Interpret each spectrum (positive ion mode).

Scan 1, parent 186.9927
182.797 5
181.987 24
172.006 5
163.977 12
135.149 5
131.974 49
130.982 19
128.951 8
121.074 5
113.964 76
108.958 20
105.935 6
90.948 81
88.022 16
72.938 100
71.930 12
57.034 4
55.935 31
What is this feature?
Likely inorganic or metal-containing ion. Estimated probability 0.80. RT 0.6 min.

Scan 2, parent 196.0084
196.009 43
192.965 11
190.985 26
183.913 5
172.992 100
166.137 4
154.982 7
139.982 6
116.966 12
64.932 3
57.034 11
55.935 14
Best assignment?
Likely inorganic or metal-containing ion. Estimated probability 0.80. RT 0.6 min.

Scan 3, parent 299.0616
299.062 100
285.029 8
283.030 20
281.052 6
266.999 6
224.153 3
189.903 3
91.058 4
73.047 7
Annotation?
Likely metal adduct ion. Estimated probability 0.52. RT 0.7 min.

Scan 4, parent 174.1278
174.128 100 C12H16N+ precursor
159.104 5 C11H13N+•
158.096 3 C11H12N+
145.089 6 C10H11N+•
144.081 2 C10H10N+
135.969 14
132.081 24 C9H10N+
125.961 3
124.977 2
118.968 3
118.066 7 C8H8N+
117.959 14
114.055 2
107.975 3
107.951 3
90.948 3
89.964 26
89.940 4
73.969 3
72.938 3
57.071 30 C4H9+
56.943 2
Best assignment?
Tentatively 2,2,4-Trimethyl-1,2-dihydroquinoline, CC1=CC(C)(C)Nc2ccccc21 (C12H15N, [M+H]+). Estimated probability 0.64. RT 0.7 min.
Structure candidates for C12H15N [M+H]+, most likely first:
  2,2,4-Trimethyl-1,2-dihydroquinoline, CC1=CC(C)(C)Nc2ccccc21 0.64
  3-tert-butyl-1H-indole, CC(C)(C)c1c[nH]c2ccccc12 0.06
  2-tert-butyl-3H-indole, CC(C)(C)C1=Nc2ccccc2C1 0.04
  none of these 0.26

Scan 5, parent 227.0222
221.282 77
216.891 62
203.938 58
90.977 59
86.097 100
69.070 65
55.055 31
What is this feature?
Likely inorganic or metal-containing ion. A better scan would help confirm this. Estimated probability 0.78. RT 0.7 min.

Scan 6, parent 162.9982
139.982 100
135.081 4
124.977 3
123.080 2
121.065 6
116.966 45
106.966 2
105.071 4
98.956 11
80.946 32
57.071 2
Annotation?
Likely inorganic or metal-containing ion. Estimated probability 0.80. RT 0.7 min.

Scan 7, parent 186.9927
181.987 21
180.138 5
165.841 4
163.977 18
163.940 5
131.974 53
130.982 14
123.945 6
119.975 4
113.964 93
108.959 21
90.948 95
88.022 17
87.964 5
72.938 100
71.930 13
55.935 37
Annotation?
Likely inorganic or metal-containing ion. Estimated probability 0.80. RT 0.7 min.

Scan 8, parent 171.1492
171.149 96 C9H19N2O+ precursor
165.987 5
164.985 3
89.071 100 C3H9N2O+
83.086 26 C6H11+
72.045 88 C3H6NO+
69.070 2
55.055 9 C4H7+
What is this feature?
Likely formula C9H18N2O ([M+H]+, ion C9H19N2O+). Estimated probability 0.90. RT 0.7 min.
Structure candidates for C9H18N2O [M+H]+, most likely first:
  3-Cyclohexyl-1,1-dimethylurea, CN(C)C(=O)NC1CCCCC1 0.28
  none of these 0.72

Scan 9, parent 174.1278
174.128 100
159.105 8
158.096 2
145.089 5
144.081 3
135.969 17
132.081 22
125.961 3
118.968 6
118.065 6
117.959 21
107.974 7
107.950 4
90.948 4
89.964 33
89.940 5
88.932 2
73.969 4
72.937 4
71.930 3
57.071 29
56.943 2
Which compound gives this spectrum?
Ion formula C12H16N+; adduct and structure open. RT 0.8 min.

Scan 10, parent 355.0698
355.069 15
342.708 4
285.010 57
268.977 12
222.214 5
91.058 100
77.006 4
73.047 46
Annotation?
Likely siloxane background ion. Estimated probability 0.95. RT 0.8 min.

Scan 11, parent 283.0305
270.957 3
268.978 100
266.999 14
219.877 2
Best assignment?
Likely inorganic or metal-containing ion. Estimated probability 0.80. RT 0.8 min.

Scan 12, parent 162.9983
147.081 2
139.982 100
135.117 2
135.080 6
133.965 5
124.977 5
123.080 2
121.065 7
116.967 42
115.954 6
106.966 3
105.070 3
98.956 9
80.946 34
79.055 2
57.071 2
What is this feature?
Likely inorganic or metal-containing ion. Estimated probability 0.80. RT 0.8 min.

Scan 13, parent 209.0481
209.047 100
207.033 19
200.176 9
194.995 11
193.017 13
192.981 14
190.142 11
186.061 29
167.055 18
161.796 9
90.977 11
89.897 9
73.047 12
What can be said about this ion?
Likely siloxane background ion. A better scan would help confirm this. Estimated probability 0.93. RT 0.8 min.

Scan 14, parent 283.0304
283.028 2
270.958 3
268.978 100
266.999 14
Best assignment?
Likely inorganic or metal-containing ion. Estimated probability 0.80. RT 0.9 min.

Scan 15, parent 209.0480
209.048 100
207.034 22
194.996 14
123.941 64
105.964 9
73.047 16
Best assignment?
Likely siloxane background ion. A better scan would help confirm this. Estimated probability 0.93. RT 1.0 min.

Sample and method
Source: Desmonostoc sp. PCC 7906
MS platform: Q Exactive HF
Material: culture supernatant (SPE)
Extract: solid-phase extraction of supernatant
Method: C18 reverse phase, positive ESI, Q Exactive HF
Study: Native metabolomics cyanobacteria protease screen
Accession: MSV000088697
